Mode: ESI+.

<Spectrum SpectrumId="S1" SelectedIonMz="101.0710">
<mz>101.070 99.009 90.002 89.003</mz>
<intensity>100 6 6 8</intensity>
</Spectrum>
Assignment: Best ion formula, uncertain: C4H9N2O+. It comes off at 9.1 min.

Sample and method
MS platform: maXis 4G
Run type: blank
Dataset: AMG Bloom Attack
Tags: bacteria, cultures, bloom
Repository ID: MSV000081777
